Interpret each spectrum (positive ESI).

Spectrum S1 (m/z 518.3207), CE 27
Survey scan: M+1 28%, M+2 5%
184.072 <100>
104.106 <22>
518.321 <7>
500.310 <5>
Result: C26H49NO7P+; most likely C26H48NO7P as [M+H]+. No structure assigned. Confidence 0.90. RT = 120 s.
Assigned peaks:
m/z 518.321 C26H49NO7P+ (precursor)
m/z 500.310 C26H47NO6P+ (H2O lost)
m/z 184.072 C5H15NO4P+
m/z 104.106 C5H14NO+

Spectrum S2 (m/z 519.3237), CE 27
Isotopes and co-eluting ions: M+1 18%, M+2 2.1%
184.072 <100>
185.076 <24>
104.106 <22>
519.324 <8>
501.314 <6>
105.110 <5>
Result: Likely the lipid LPC 18:3 (C26H48NO7P, [M+H]+). What was isolated is the M+1 isotope of that ion. Confidence 0.77. RT = 121 s

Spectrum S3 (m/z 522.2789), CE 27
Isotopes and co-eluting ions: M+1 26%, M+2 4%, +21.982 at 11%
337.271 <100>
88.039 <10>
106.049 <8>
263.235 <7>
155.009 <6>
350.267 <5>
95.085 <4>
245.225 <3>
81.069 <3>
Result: A weak lead: LPS 18:2, C24H44NO9P, [M+H]+. This scan alone may not settle the call. Confidence 0.51. RT = 121 s.
Assigned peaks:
m/z 350.267 C21H36NO3+
m/z 337.271 C21H37O3+
m/z 263.235 C18H31O+
m/z 155.009 C3H8O5P+
m/z 106.049 C3H8NO3+
m/z 88.039 C3H6NO2+

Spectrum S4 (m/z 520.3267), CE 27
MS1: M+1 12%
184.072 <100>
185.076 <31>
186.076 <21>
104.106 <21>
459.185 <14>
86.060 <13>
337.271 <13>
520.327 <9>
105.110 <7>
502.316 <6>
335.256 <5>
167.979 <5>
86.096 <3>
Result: Low-mass fragments fit 104.106 C5H14NO+, 86.060 C4H8NO+. RT = 121 s

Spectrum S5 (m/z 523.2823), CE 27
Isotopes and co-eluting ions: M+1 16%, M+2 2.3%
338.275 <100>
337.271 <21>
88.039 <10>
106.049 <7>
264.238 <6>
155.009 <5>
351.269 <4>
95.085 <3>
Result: Best ion formula, uncertain: C26H45NaO7P+. This ion alone may not settle the call. Confidence 0.58. RT = 121 s

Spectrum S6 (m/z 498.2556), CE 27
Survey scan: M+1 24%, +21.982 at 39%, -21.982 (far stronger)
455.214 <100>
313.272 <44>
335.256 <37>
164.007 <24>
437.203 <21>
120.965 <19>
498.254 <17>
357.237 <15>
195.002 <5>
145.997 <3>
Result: C23H42NNaO7P+; most likely C23H42NO7P as [M+Na]+. No structure assigned. This scan alone may not settle the call. Confidence 0.92. RT = 122 s.
Assigned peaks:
m/z 498.254 C23H42NNaO7P+ (precursor)
m/z 455.214 C21H37NaO7P+ (C2H5N lost)
m/z 437.203 C21H35NaO6P+ (C2H7NO lost)
m/z 357.237 C21H34NaO3+
m/z 313.272 C19H37O3+
m/z 195.002 C3H9NaO6P+
m/z 164.007 C2H8NNaO4P+

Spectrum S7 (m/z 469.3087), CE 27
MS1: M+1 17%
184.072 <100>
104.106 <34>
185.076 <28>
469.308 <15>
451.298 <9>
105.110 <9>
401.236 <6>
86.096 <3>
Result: Ion formula C22H47NO7P+; adduct and structure open. Class: Glycerophospholipids. What was isolated is the M+1 isotope of that ion. Confidence 0.96. RT = 122 s

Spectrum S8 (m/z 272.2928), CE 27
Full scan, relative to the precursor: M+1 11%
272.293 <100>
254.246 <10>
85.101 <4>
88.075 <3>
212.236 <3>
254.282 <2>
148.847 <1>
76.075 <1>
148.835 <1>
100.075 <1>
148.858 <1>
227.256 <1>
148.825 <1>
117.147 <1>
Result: Best ion formula, uncertain: C17H38NO+. Confidence 0.64. RT = 122 s.
Assigned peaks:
m/z 272.293 C17H38NO+ (precursor)
m/z 254.282 C17H36N+ (H2O lost)
m/z 212.236 C14H30N+ (C3H8O lost)
m/z 88.075 C4H10NO+
m/z 85.101 C6H13+
m/z 76.075 C3H10NO+

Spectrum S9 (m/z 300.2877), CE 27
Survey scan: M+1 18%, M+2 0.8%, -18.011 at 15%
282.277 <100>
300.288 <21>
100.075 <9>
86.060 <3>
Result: A weak lead: SPB 18:1;O2, C18H37NO2, [M+H]+. Confidence 0.59. RT = 123 s.
Assigned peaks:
m/z 300.288 C18H38NO2+ (precursor)
m/z 282.277 C18H36NO+ (H2O lost)
m/z 100.075 C5H10NO+

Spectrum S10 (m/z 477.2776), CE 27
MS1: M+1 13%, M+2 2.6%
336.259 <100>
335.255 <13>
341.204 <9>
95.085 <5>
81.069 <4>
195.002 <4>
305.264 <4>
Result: Ion formula C23H43NO7P+; adduct and structure open. Class: Glycerophospholipids. What was isolated is the M+1 isotope of that ion. Confidence 0.95. RT = 123 s

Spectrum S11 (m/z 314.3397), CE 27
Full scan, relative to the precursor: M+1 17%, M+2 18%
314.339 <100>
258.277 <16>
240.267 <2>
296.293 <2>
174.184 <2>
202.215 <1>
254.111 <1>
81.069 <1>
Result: Best ion formula, uncertain: C20H44NO+. Confidence 0.77. RT = 123 s.
Assigned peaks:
m/z 314.339 C20H44NO+ (precursor)
m/z 258.277 C16H36NO+ (C4H8 lost)
m/z 240.267 C16H34N+ (C4H10O lost)
m/z 202.215 C12H28NO+
m/z 174.184 C10H24NO+

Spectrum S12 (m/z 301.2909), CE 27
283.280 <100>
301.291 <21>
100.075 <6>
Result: Ion formula C18H38NO2+; adduct and structure open. What was isolated is the M+1 isotope of that ion. The spectrum may be mixed. RT = 125 s

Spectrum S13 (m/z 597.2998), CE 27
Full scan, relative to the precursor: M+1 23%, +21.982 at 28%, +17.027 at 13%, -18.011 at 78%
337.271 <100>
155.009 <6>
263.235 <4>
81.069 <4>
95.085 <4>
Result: Likely the lipid LPI 18:2 (C27H49O12P, [M+H]+). Confidence 0.73. RT = 125 s.
Assigned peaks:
m/z 337.271 C21H37O3+
m/z 263.235 C18H31O+
m/z 155.009 C3H8O5P+

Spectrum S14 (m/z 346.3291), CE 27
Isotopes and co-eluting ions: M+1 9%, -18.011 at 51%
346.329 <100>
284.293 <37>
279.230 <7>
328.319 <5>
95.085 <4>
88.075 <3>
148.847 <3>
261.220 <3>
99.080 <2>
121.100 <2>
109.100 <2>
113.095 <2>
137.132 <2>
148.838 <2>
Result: [M+H]+ of C20H43NO3; a weak lead is 2-[2-(2-hydroxyethoxy)ethyl-tetradecylamino]ethanol, CCCCCCCCCCCCCCN(CCO)CCOCCO or something close to it. Confidence 0.57. RT = 126 s.
Chance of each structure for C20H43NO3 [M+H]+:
2-[2-(2-hydroxyethoxy)ethyl-tetradecylamino]ethanol, CCCCCCCCCCCCCCN(CCO)CCOCCO 57%
none of these 43%
Assigned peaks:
m/z 346.329 C20H44NO3+ (precursor)
m/z 328.319 C20H42NO2+ (H2O lost)
m/z 284.293 C18H38NO+ (C2H6O2 lost)
m/z 137.132 C10H17+
m/z 121.100 C9H13+
m/z 113.095 C7H13O+
m/z 109.100 C8H13+
m/z 99.080 C6H11O+
m/z 95.085 C7H11+
m/z 88.075 C4H10NO+

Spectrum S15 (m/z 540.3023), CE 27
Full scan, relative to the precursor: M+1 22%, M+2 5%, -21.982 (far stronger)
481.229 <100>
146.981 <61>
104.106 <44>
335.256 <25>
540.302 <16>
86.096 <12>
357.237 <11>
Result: C26H48NNaO7P+; most likely C26H48NO7P as [M+Na]+. No structure assigned. This scan alone may not settle the call. Confidence 0.90. RT = 127 s.
Assigned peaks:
m/z 540.302 C26H48NNaO7P+ (precursor)
m/z 481.229 C23H39NaO7P+ (C3H9N lost)
m/z 146.981 C2H5NaO4P+
m/z 104.106 C5H14NO+
m/z 86.096 C5H12N+

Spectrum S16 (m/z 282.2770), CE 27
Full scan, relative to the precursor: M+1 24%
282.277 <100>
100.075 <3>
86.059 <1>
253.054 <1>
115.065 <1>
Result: Best ion formula, uncertain: C18H36NO+. Confidence 0.64. RT = 127 s.
Assigned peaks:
m/z 282.277 C18H36NO+ (precursor)
m/z 100.075 C5H10NO+
m/z 86.059 C4H8NO+

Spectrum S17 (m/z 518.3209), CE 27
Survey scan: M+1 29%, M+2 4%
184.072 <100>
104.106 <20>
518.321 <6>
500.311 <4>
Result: C26H49NO7P+; most likely C26H48NO7P as [M+H]+. No structure assigned. Confidence 0.90. RT = 128 s.
Assigned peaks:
m/z 518.321 C26H49NO7P+ (precursor)
m/z 500.311 C26H47NO6P+ (H2O lost)
m/z 184.072 C5H15NO4P+
m/z 104.106 C5H14NO+

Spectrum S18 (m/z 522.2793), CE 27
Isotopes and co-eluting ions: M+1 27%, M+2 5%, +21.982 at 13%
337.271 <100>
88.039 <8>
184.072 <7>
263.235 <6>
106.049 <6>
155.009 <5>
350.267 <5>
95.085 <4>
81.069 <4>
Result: Best ion formula, uncertain: C24H45NO9P+. This scan alone may not settle the call. Confidence 0.89. RT = 128 s.
Assigned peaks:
m/z 350.267 C21H36NO3+
m/z 337.271 C21H37O3+
m/z 263.235 C18H31O+
m/z 184.072 C5H15NO4P+
m/z 155.009 C3H8O5P+
m/z 106.049 C3H8NO3+
m/z 95.085 C7H11+
m/z 88.039 C3H6NO2+

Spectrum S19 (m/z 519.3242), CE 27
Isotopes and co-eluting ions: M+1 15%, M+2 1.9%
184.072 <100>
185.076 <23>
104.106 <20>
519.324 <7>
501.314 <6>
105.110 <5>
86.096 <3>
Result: Likely the lipid LPC 18:3 (C26H48NO7P, [M+H]+). What was isolated is the M+1 isotope of that ion. Confidence 0.78. RT = 128 s

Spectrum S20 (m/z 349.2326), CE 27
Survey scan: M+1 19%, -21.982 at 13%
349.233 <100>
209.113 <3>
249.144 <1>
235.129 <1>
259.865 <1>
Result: Best ion formula, uncertain: C19H34NaO4+. Confidence 0.71. RT = 128 s.
Assigned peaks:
m/z 349.233 C19H34NaO4+ (precursor)
m/z 249.144 C13H22NaO3+
m/z 235.129 C12H20NaO3+
m/z 209.113 C10H18NaO3+

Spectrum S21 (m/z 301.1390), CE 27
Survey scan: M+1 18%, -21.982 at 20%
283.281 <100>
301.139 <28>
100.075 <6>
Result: Ion formula C16H22NaO4+; adduct and structure open. This ion alone may not settle the call. Some main peaks are unassigned, so the spectrum may be mixed. RT = 128 s

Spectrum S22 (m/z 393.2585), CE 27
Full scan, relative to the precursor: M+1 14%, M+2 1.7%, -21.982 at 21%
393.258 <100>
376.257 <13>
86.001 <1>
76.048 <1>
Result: A weak lead: MG 18:2;O, C21H38O5, [M+Na]+. This ion alone may not settle the call. Confidence 0.63. RT = 128 s

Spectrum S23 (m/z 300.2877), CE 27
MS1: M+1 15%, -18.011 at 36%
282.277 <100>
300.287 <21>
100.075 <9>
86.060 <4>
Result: A weak lead: SPB 18:1;O2, C18H37NO2, [M+H]+. Confidence 0.59. RT = 130 s.
Assigned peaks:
m/z 300.287 C18H38NO2+ (precursor)
m/z 282.277 C18H36NO+ (H2O lost)
m/z 100.075 C5H10NO+

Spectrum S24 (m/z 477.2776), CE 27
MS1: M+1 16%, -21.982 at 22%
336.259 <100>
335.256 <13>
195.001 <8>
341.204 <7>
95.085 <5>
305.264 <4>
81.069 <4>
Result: Ion formula C23H43NO7P+; adduct and structure open. What was isolated is the M+1 isotope of that ion. Confidence 0.95. RT = 130 s

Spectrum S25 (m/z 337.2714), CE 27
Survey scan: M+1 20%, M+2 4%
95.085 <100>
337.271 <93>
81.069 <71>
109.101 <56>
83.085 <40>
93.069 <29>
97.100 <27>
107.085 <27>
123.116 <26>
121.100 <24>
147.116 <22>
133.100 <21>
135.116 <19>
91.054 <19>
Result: C21H37O3+; most likely C21H38O4 as [M+H-H2O]+. No structure assigned. Confidence 0.87. RT = 131 s.
Assigned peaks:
m/z 337.271 C21H37O3+ (precursor)
m/z 147.116 C11H15+
m/z 135.116 C10H15+
m/z 133.100 C10H13+
m/z 123.116 C9H15+
m/z 121.100 C9H13+
m/z 109.101 C8H13+
m/z 107.085 C8H11+
m/z 97.100 C7H13+
m/z 95.085 C7H11+
m/z 93.069 C7H9+
m/z 91.054 C7H7+
m/z 83.085 C6H11+
m/z 81.069 C6H9+

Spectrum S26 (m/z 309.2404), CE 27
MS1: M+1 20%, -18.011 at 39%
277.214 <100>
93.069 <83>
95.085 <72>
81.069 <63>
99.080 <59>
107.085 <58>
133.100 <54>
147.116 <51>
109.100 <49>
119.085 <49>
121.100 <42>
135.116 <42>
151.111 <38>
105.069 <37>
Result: Likely the lipid FA 18:3;O methyl ester (C19H32O3, [M+H]+). Confidence 0.71. RT = 131 s.
Assigned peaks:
m/z 277.214 C18H29O2+ (CH4O lost)
m/z 151.111 C10H15O+
m/z 147.116 C11H15+
m/z 135.116 C10H15+
m/z 133.100 C10H13+
m/z 121.100 C9H13+
m/z 119.085 C9H11+
m/z 109.100 C8H13+
m/z 107.085 C8H11+
m/z 105.069 C8H9+
m/z 99.080 C6H11O+
m/z 95.085 C7H11+
m/z 93.069 C7H9+
m/z 81.069 C6H9+

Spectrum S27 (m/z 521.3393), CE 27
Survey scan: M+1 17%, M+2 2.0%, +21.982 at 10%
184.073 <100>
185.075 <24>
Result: Likely the lipid LPC 18:2 (C26H50NO7P, [M+H]+). What was isolated is the M+1 isotope of that ion. Confidence 0.78. RT = 131 s

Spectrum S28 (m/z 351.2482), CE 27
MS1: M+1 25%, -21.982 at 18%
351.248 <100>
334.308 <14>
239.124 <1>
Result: Ion formula C19H36NaO4+; adduct and structure open. This ion alone may not settle the call. RT = 131 s

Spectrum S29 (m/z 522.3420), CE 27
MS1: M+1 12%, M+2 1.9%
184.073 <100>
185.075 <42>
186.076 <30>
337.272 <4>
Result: A weak lead: LPC 18:2, C26H50NO7P, [M+H]+. What was isolated is the M+2 isotope of that ion. Confidence 0.70. RT = 132 s

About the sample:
Source: Helicoverpa armigera
MS platform: Thermo Fusion Tribrid Orbitrap
Study design: Helicoverpa armigera larvae were fed an artificial diet with or without a recombinant Capsicum annuum protease inhibitor (rCanPI-7). Whole larvae were sampled at early, mid and late response times for lipidomics to study metabolic and lipid adaptation to dietary protease inhibitor stress.
Sample: time: mid response (12-24 h); material: whole larvae; method: positive mode; treatment: artificial diet (control); medium: artificial diet
Data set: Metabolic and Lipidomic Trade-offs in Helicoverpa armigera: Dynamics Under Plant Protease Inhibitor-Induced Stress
